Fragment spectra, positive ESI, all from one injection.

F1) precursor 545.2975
**DOMINANT (above 60% of base peak)** 215.140 [C10H19N2O3+]	230.112
**MAJOR (25-60%)** 195.077 [C9H11N2O3+]	202.121	231.119	316.184	331.161 [C13H23N4O6+]
**MINOR (5-25%)** 72.083 [C4H10N+]	119.080 [C4H11N2O2+]	137.074	143.116	147.074	153.066 [C7H9N2O2+]	169.053	171.112 [C8H15N2O2+]	181.094 [C4H13N4O4+]	196.059 [C9H10NO4+]	213.090	216.142	229.110	244.126 [C5H18N5O6+]	251.109	253.073	256.126	273.174 [C15H21N4O+]	285.156	287.133	298.180 [C19H24NO2+]	307.004	328.706	345.202	346.731	360.164 [C16H26NO8+]	373.187	377.459	540.141
Assignment: C23H41N6O9+; most likely C23H40N6O9 as [M+H]+. No structure assigned. A better scan would help confirm this. Estimated probability 0.84. It comes off at 108 s.
Candidates for C23H40N6O9 [M+H]+, with the chance of each: 0.15 CC(C)C(NC(=O)C1CCCN1C(=O)C(NC(=O)C(CCC(N)=O)NC(=O)C(N)C(C)O)C(C)O)C(=O)O (in silico) | 0.85 not listed

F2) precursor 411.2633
**DOMINANT (above 60% of base peak)** 213.125	244.130 [C10H18N3O4+]
**MINOR (5-25%)** 116.072 [C5H10NO2+]	143.118 [C7H15N2O+]	147.076 [C5H11N2O3+]	171.151	214.126	227.105 [C10H15N2O4+]
**TRACE (below 5%)** 70.070	84.045	86.099	129.104	130.054	136.075	140.838	141.065	144.063	149.065	151.023	153.066	157.130	182.065	183.151	188.109	197.128	199.134	203.073	206.183	216.101	229.155 [C11H21N2O3+]	233.120	245.131	289.113	312.178	397.101	404.695
Assignment: Tentatively CC(C)C(N)C(=O)NC(C(=O)N1CCCC1C(=O)N1CCCC1C(=O)O)C(C)C or a related isomer (C20H34N4O5, [M+H]+). Class: Polypeptides. Estimated probability 0.67. It comes off at 110 s.
Candidates for C20H34N4O5 [M+H]+, with the chance of each: 0.67 CC(C)C(N)C(=O)NC(C(=O)N1CCCC1C(=O)N1CCCC1C(=O)O)C(C)C | 0.33 not listed

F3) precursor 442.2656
**DOMINANT (above 60% of base peak)** 231.096 [C9H15N2O5+]	244.131 [C10H18N3O4+]
**MAJOR (25-60%)** 213.120 [C5H17N4O5+]	230.116 [C14H16NO2+]
**MINOR (5-25%)** 70.068	99.072	101.074	119.053	126.058	130.050 [C5H8NO3+]	133.066 [C9H9O+]	147.081 [C10H11O+]	167.037	169.136	171.056 [C10H7N2O+]	184.101	185.096 [C13H13O+]	185.171	187.105	196.077 [C13H10NO+]	199.114	200.141	211.141 [C6H19N4O4+]	212.104 [C9H14N3O3+]	215.137	216.054	223.100	226.925	229.134 [C14H17N2O+]	239.135 [C7H19N4O5+]	247.049	285.149	313.109	326.188 [C19H24N3O2+]	340.070	346.708
Assignment: Best ion formula, uncertain: C20H36N5O6+. A better scan would help confirm this. Estimated probability 0.88. It comes off at 111 s.

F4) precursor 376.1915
**DOMINANT (above 60% of base peak)** 136.076 [C8H10NO+]	233.131
**MAJOR (25-60%)** 116.069 [C5H10NO2+]	229.148	279.125 [C15H19O5+]
**MINOR (5-25%)** 70.068	84.051	86.100	91.057	112.092	119.044 [C3H7N2O3+]	120.084	125.073 [C6H9N2O+]	126.080	140.082 [C6H10N3O+]	147.116 [C11H15+]	155.079	167.087 [C13H11+]	179.119 [C10H15N2O+]	181.095	198.117	200.091 [C9H14NO4+]	211.136	213.123 [C10H17N2O3+]	228.107	239.135	255.084	261.130	262.105 [C14H16NO4+]	288.073	294.181 [C15H24N3O3+]	312.188	313.180	315.074	359.166	360.164
Assignment: Best ion formula, uncertain: C19H26N3O5+. A better scan would help confirm this. Estimated probability 0.66. It comes off at 112 s.
Candidates for C19H25N3O5 [M+H]+, with the chance of each: 0.24 Pro-Tyr-Pro, O=C(NC(Cc1ccc(O)cc1)C(=O)N1CCCC1C(=O)O)C1CCCN1 | 0.76 not listed

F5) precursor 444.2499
**DOMINANT (above 60% of base peak)** 244.130
**MAJOR (25-60%)** 147.077 [C5H11N2O3+]	173.128 [C8H17N2O2+]
**MINOR (5-25%)** 130.051 [C5H8NO3+]	174.131	199.115	227.105	230.108	231.097 [C9H15N2O5+]	245.124 [C9H17N4O4+]
**TRACE (below 5%)** 70.071	115.039	115.087	116.067	124.091	159.111	167.078	172.075	180.093	182.091	183.113	195.079	197.127	198.117	202.774	214.122	215.137	216.148	222.089	263.101 [C8H15N4O6+]	297.122	310.106	312.168	404.092	410.473	436.254
Assignment: C19H34N5O7+; most likely C19H33N5O7 as [M+H]+. No structure assigned. A better scan would help confirm this. Estimated probability 0.82. It comes off at 113 s.
Candidates for C19H33N5O7 [M+H]+, with the chance of each: 0.06 CC(C)C(NC(=O)C(N)C(C)O)C(=O)N1CCCC1C(=O)NC(CCC(N)=O)C(=O)O (in silico) | 0.04 CCC(C)C(NC(=O)C(N)CO)C(=O)N1CCCC1C(=O)NC(CCC(N)=O)C(=O)O (in silico) | 0.90 not listed

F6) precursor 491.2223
**DOMINANT (above 60% of base peak)** 229.154 [C11H21N2O3+]
**MAJOR (25-60%)** 182.044 [C8H8NO4+]	217.133 [C13H17N2O+]	244.129 [C10H18N3O4+]	341.185
**MINOR (5-25%)** 70.068	101.029	129.068 [C5H9N2O2+]	136.050 [C6H6N3O+]	145.021	147.078 [C5H11N2O3+]	155.092 [C6H11N4O+]	164.041	165.041 [C6H5N4O2+]	171.079 [C12H11O+]	181.101	183.045	183.158	185.166 [C10H21N2O+]	199.070	204.074	215.147 [C12H23OS+]	216.139 [C14H18NO+]	226.123	233.072	238.091	245.131	246.045 [C9H12NO5S+]	246.131	261.116	263.079	281.073	324.152	342.172	398.207	488.325
Assignment: C20H35N4O8S+; most likely C20H34N4O8S as [M+H]+. No structure assigned. Class: Polypeptides. A better scan would help confirm this. Estimated probability 0.91. It comes off at 114 s.

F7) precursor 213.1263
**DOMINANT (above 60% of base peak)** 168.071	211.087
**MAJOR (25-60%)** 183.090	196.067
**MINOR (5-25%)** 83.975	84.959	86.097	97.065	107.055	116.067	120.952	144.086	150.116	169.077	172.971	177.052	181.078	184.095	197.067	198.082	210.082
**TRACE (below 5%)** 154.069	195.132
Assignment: Best ion formula, uncertain: C10H17N2O3+. Much of the strong signal is not assigned to this ion. It comes off at 114 s.

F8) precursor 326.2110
**DOMINANT (above 60% of base peak)** 213.122 [C10H17N2O3+]
**MINOR (5-25%)** 70.067 [C4H8N+]	86.097 [C5H12N+]	116.072 [C5H10NO2+]	148.107 [C5H14N3O2+]	171.023	183.145	185.162	190.037	229.153 [C11H21N2O3+]
**TRACE (below 5%)** 72.068	110.097 [C7H12N+]	139.088	142.081	156.077 [C6H10N3O2+]	162.099	167.120 [C9H15N2O+]	180.127	192.081	195.085	203.119	204.083	206.028	208.100	211.128	214.124	241.011	255.145	257.114	260.097	262.167	263.118	266.083	272.158 [C12H22N3O4+]	277.091	279.057
Assignment: C16H28N3O4+; most likely C16H27N3O4 as [M+H]+. No structure assigned. A better scan would help confirm this. Estimated probability 0.81. It comes off at 115 s.
Candidates for C16H27N3O4 [M+H]+, with the chance of each: 0.26 Ile-Pro-Pro, CCC(C)C(N)C(=O)N1CCCC1C(=O)N1CCCC1C(=O)O | 0.23 Leu-Pro-Pro, CC(C)CC(N)C(=O)N1CCCC1C(=O)N1CCCC1C(=O)O | 0.04 Pro-Ile-Pro, CCC(C)C(NC(=O)C1CCCN1)C(=O)N1CCCC1C(=O)O | 0.47 not listed

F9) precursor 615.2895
**DOMINANT (above 60% of base peak)** 247.109
**MINOR (5-25%)** 181.095	209.089 [C5H13N4O5+]	222.120 [C6H16N5O4+]	229.151	240.134 [C11H18N3O3+]	248.112	351.167	369.178	466.231	596.295	615.293
**TRACE (below 5%)** 84.078	112.071	129.104 [C6H13N2O+]	150.058 [C5H12NO2S+]	195.111	205.095	212.104	223.127	224.132	242.109	249.102	258.115	268.125	286.140	333.151	337.176	339.210	352.169	358.134	370.171	386.167	455.159	484.244	524.494
Assignment: C26H43N6O9S+; most likely C26H42N6O9S as [M+H]+. No structure assigned. Class: Polypeptides. A better scan would help confirm this. Estimated probability 0.82. It comes off at 116 s.
Candidates for C26H42N6O9S [M+H]+, with the chance of each: 0.19 CSCCC(NC(=O)C1CCCN1C(=O)C(CCC(=O)O)NC(=O)C(CCCCN)NC(=O)C1CCC(=O)N1)C(=O)O (in silico) | 0.81 not listed

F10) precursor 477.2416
**DOMINANT (above 60% of base peak)** 229.154 [C11H21N2O3+]
**MAJOR (25-60%)** 214.054 [C9H12NO3S+]
**MINOR (5-25%)** 70.068	150.055 [C8H8NO2+]	151.062	152.067	157.098 [C7H13N2O2+]	168.067	183.150 [C10H19N2O+]	185.091 [C8H13N2O3+]	230.154 [C15H20NO+]	249.085	251.096	282.150	312.199	338.168 [C16H24N3O5+]	378.123
**TRACE (below 5%)** 101.074	102.056	113.065	129.099	131.066	140.067	144.078	153.068	211.145	212.017	217.101	247.115	250.107 [C13H16NO4+]	283.120	295.137	302.106	327.177	346.150 [C19H24NO3S+]	376.197
Assignment: C20H37N4O7S+; most likely C20H36N4O7S as [M+H]+. No structure assigned. Class: Polypeptides. Estimated probability 0.87. It comes off at 117 s.
Candidates for C20H36N4O7S [M+H]+, with the chance of each: 0.08 CCC(C)C(NC(=O)C1CCCN1C(=O)C(CCS(C)=O)NC(=O)C(N)C(C)O)C(=O)O (in silico) | 0.03 CC(C)CC(NC(=O)C1CCCN1C(=O)C(CCS(C)=O)NC(=O)C(N)C(C)O)C(=O)O (in silico) | 0.89 not listed

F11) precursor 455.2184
**DOMINANT (above 60% of base peak)** 215.139 [C10H19N2O3+]
**MINOR (5-25%)** 70.068	167.083 [C8H11N2O2+]	169.133 [C9H17N2O+]	213.085	216.143	241.087 [C15H13O3+]	245.115
**TRACE (below 5%)** 72.088	102.057	112.071	123.085	129.064	130.047	181.092 [C4H13N4O4+]	195.076	197.138	198.126	199.179 [C11H23N2O+]	203.070	211.164	249.123	255.115	281.108 [C8H17N4O7+]	282.111	287.133	292.135	294.054	295.093	320.130	322.129	339.095	358.122	452.258
Assignment: C20H31N4O8+; most likely C20H30N4O8 as [M+H]+. No structure assigned. A better scan would help confirm this. Estimated probability 0.83. It comes off at 121 s.
Candidates for C20H30N4O8 [M+H]+, with the chance of each: 0.18 CC(C)C(NC(=O)C1CCCN1C(=O)C(CCC(=O)O)NC(=O)C1CCC(=O)N1)C(=O)O (in silico) | 0.82 not listed

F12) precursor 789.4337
**DOMINANT (above 60% of base peak)** 266.129	314.167	476.262
**MAJOR (25-60%)** 110.074	155.092 [C6H11N4O+]	215.142 [C15H19O+]	217.116	267.134	524.311	789.432 [C36H57N10O10+ precursor]
**MINOR (5-25%)** 205.113	213.116	220.140 [C7H18N5O3+]	229.061	235.115	245.075	247.125	249.099	250.110	294.098	315.178	316.146	322.183	327.152	347.147	363.169	383.240	413.215	448.247	455.214	477.231	483.253	537.167 [C20H25N8O10+]	646.835	652.368	755.392
Assignment: Best ion formula, uncertain: C36H57N10O10+. A better scan would help confirm this. Estimated probability 0.70. It comes off at 121 s.

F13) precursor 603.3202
**DOMINANT (above 60% of base peak)** 244.131
**MINOR (5-25%)** 136.077 [C8H10NO+]	147.077 [C5H11N2O3+]	169.133 [C9H17N2O+]	197.128 [C10H17N2O2+]	227.102	233.128 [C13H17N2O2+]	245.126	261.124 [C14H17N2O3+]	360.201	407.193	603.317 [C29H43N6O8+ precursor]
**TRACE (below 5%)** 70.067	130.053	170.131	198.131	203.106	361.198	489.224	504.239 [C25H34N3O8+]
Assignment: Likely CC(C)C(N)C(=O)N1CCCC1C(=O)NC(Cc1ccc(O)cc1)C(=O)N1CCCC1C(=O)NC(CCC(N)=O)C(=O)O or a close isomer (C29H42N6O8, [M+H]+). Class: Polypeptides. Estimated probability 0.77. It comes off at 123 s.
Candidates for C29H42N6O8 [M+H]+, with the chance of each: 0.77 CC(C)C(N)C(=O)N1CCCC1C(=O)NC(Cc1ccc(O)cc1)C(=O)N1CCCC1C(=O)NC(CCC(N)=O)C(=O)O | 0.23 not listed

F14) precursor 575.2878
**DOMINANT (above 60% of base peak)** 217.131
**MAJOR (25-60%)** 120.085	215.139 [C10H19N2O3+]	216.107 [C7H14N5O3+]	231.112 [C13H15N2O2+]	234.110	243.132	245.129 [C14H17N2O2+]	314.142	331.163	332.173	428.215
**MINOR (5-25%)** 70.068	98.097 [C6H12N+]	101.074	126.058	130.054	187.105	198.125	201.124 [C9H17N2O3+]	224.111 [C8H18NO6+]	226.122 [C15H16NO+]	227.120 [C14H15N2O+]	229.153 [C11H21N2O3+]	230.114 [C9H16N3O4+]	232.110	239.135 [C7H19N4O5+]	280.123 [C8H18N5O6+]	307.674	323.171	350.187	382.117	411.174	429.213	470.246 [C22H36N3O8+]	575.287 [C27H39N6O8+ precursor]
Assignment: Likely NC(=O)CCC(NC(=O)C1CCCN1C(=O)C1CCCN1C(=O)C(N)Cc1ccccc1)C(=O)NC(CO)C(=O)O or a close isomer (C27H38N6O8, [M+H]+). Class: Polypeptides. A better scan would help confirm this. Estimated probability 0.71. It comes off at 123 s.
Candidates for C27H38N6O8 [M+H]+, with the chance of each: 0.71 NC(=O)CCC(NC(=O)C1CCCN1C(=O)C1CCCN1C(=O)C(N)Cc1ccccc1)C(=O)NC(CO)C(=O)O | 0.29 not listed

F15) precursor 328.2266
**DOMINANT (above 60% of base peak)** 215.138 [C10H19N2O3+]
**MAJOR (25-60%)** 229.155 [C11H21N2O3+]
**MINOR (5-25%)** 70.068	116.073	169.125	183.142	216.142	230.158
**TRACE (below 5%)** 72.081	84.051	86.099	138.120	146.022	152.056	154.014	166.124	170.058	173.046	181.103	184.144	185.166 [C10H21N2O+]	190.032	199.107	208.100	211.137	213.020	213.129 [C15H17O+]	218.121	219.129	229.055	235.883	241.100	287.198	293.106	322.176	323.182
Assignment: C16H30N3O4+; most likely C16H29N3O4 as [M+H]+. No structure assigned. A better scan would help confirm this. Estimated probability 0.72. It comes off at 129 s.
Candidates for C16H29N3O4 [M+H]+, with the chance of each: 0.17 Ile-Pro-Val, CCC(C)C(N)C(=O)N1CCCC1C(=O)NC(C(=O)O)C(C)C | 0.09 Leu-Pro-Val, CC(C)CC(N)C(=O)N1CCCC1C(=O)NC(C(=O)O)C(C)C | 0.74 not listed

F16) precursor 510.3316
**DOMINANT (above 60% of base peak)** 213.124 [C10H17N2O3+]
**MAJOR (25-60%)** 199.145 [C10H19N2O2+]
**MINOR (5-25%)** 125.073	155.092 [C6H11N4O+]	163.090	171.143	186.087 [C7H12N3O3+]	214.126	215.141	217.119 [C9H17N2O4+]	227.103 [C10H15N2O4+]	266.127	290.143 [C10H20N5O5+]	298.217 [C20H28NO+]	314.177	318.167	328.179 [C16H26NO6+]	346.144	363.189 [C19H27N2O5+]	474.209	475.200
**TRACE (below 5%)** 116.072 [C5H10NO2+]	141.102 [C7H13N2O+]	171.073	180.110	203.064	211.136	212.100	229.158 [C16H21O+]	315.170	322.179 [C16H24N3O4+]	327.167 [C14H23N4O5+]	328.694	345.166	394.160	473.225
Assignment: Likely CC(C)C(N)C(=O)NC(C(=O)NC(C(=O)N1CCCC1C(=O)N1CCCC1C(=O)O)C(C)C)C(C)C or a close isomer (C25H43N5O6, [M+H]+). Class: Polypeptides. A better scan would help confirm this. Estimated probability 0.70. It comes off at 129 s.
Candidates for C25H43N5O6 [M+H]+, with the chance of each: 0.70 CC(C)C(N)C(=O)NC(C(=O)NC(C(=O)N1CCCC1C(=O)N1CCCC1C(=O)O)C(C)C)C(C)C | 0.30 not listed

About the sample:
Organism: Pseudomonas aeruginosa
Acquired on: microTOF LC
Extract: ethyl acetate/methanol
Strain: PA14
Genotype: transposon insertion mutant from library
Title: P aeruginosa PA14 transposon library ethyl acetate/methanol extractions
